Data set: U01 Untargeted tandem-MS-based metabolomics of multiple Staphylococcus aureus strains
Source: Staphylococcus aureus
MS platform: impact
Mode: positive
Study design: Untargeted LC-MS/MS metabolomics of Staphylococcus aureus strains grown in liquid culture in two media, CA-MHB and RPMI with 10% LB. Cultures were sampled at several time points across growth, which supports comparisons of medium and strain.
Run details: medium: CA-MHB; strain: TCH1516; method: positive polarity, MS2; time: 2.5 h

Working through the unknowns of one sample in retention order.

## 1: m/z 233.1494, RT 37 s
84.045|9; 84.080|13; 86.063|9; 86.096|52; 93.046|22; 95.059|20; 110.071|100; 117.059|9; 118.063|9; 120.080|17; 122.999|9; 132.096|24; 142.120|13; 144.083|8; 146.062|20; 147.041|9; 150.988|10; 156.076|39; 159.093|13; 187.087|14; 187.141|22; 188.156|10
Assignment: Best ion formula, uncertain: C10H21N2O4+. Class: Carboxylic acids and derivatives.
Peak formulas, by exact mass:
84.045 C4H6NO+ (C6H15NO3 lost)
84.080 C5H10N+ (C5H11NO4 lost)
86.096 C5H12N+ (C5H9NO4 lost)
95.059 C5H7N2+ (C5H14O4 lost)
118.063 C8H8N+ (C2H13NO4 lost)
120.080 C8H10N+ (C2H11NO4 lost)

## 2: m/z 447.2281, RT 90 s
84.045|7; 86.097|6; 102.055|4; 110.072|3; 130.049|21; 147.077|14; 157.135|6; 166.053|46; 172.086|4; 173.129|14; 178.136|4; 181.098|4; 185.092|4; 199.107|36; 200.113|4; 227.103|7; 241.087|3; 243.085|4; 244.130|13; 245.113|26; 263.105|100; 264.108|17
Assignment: Probably not a sample metabolite as such: magnesium adduct ion, MgC15H36N4O8Na+.

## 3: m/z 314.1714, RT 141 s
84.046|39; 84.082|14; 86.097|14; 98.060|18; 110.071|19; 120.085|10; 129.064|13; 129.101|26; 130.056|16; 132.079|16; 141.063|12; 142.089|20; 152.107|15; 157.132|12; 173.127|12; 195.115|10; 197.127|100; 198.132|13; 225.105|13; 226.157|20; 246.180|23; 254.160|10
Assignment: Fragments with one fitting formula: 152.107 C9H14NO+, 86.097 C5H12N+. Formula: undetermined. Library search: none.

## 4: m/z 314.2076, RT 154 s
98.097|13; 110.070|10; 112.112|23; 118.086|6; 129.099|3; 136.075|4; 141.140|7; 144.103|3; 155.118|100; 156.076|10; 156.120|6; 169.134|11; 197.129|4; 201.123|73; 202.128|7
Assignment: C15H28N3O4+; most likely C15H27N3O4 as [M+H]+. No structure assigned. Class: Carboxylic acids and derivatives.
Peak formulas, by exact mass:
98.097 C6H12N+
110.070 C5H8N3+
112.112 C7H14N+
118.086 C5H12NO2+ (C10H16N2O2 lost)
136.075 C8H10NO+ (C7H18N2O3 lost)
155.118 C8H15N2O+ (C7H13NO3 lost)
156.076 C6H10N3O2+ (C9H18O2 lost)
201.123 C9H17N2O3+ (C6H11NO lost)

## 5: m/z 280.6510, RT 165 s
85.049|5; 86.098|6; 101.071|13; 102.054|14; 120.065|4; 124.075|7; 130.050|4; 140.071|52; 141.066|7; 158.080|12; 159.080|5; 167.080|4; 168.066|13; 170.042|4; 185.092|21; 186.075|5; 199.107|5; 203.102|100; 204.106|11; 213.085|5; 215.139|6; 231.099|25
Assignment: Formula: undetermined. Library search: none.

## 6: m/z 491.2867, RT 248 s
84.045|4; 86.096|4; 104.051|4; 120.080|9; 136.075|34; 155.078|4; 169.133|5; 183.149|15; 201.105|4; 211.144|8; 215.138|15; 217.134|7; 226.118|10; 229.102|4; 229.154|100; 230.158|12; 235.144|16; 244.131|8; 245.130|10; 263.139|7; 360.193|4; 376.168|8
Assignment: C25H39N4O6+; most likely C25H38N4O6 as [M+H]+. No structure assigned. Class: Carboxylic acids and derivatives. A better scan would help confirm this.
Chance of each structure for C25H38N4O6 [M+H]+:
42% tyrosyl-l-valyl-l-prolyl-l-leucine, CC(C)CC(NC(=O)C1CCCN1C(=O)C(NC(=O)C(N)Cc1ccc(O)cc1)C(C)C)C(=O)O
8% CCC(C)C(NC(=O)C1CCCN1C(=O)C(NC(=O)C(N)Cc1ccc(O)cc1)C(C)C)C(=O)O (in silico)
50% not listed
Peak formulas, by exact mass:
120.080 C8H10N+
136.075 C8H10NO+
169.133 C9H17N2O+
183.149 C10H19N2O+
211.144 C11H19N2O2+
215.138 C10H19N2O3+
226.118 C10H16N3O3+
229.154 C11H21N2O3+
235.144 C13H19N2O2+
245.130 C19H17+
263.139 C14H19N2O3+
360.193 C24H26NO2+ (CH13N3O4 lost)

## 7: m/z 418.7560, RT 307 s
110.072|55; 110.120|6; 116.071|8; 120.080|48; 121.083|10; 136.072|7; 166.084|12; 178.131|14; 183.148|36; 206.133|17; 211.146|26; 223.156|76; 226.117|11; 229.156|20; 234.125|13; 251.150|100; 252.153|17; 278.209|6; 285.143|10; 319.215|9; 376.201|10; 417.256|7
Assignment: Fragments with one fitting formula: 120.080 C8H10N+, 116.071 C5H10NO2+. Formula: undetermined. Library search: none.

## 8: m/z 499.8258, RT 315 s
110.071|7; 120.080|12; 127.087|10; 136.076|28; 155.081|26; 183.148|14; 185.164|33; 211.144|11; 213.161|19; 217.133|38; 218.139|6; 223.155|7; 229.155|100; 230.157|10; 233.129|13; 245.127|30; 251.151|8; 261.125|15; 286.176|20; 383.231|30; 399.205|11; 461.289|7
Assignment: Fragments with one fitting formula: 136.076 C8H10NO+, 127.087 C6H11N2O+, 120.080 C8H10N+. Formula: undetermined. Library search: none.

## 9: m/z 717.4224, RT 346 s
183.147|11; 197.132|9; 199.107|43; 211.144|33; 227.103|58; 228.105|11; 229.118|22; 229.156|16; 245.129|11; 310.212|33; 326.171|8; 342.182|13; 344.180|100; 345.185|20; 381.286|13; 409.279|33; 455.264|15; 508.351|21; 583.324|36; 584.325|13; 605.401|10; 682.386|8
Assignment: Formula: undetermined. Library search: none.

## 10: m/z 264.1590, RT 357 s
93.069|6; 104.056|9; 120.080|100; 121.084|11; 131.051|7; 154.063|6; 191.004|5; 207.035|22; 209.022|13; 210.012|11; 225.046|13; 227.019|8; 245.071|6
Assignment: Tentatively 2-(4-methylpentanoylamino)-3-phenylpropanoic acid, CC(C)CCC(=O)NC(Cc1ccccc1)C(=O)O or a related isomer (C15H21NO3, [M+H]+). A better scan would help confirm this.
Peak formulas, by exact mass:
93.069 C7H9+ (C8H13NO3 lost)
120.080 C8H10N+ (C7H12O3 lost)

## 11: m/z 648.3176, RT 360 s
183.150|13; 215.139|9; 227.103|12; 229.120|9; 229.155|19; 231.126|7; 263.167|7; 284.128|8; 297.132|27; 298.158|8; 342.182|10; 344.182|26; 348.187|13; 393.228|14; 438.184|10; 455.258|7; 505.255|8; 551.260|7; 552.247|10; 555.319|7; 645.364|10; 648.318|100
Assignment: Formula: undetermined. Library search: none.
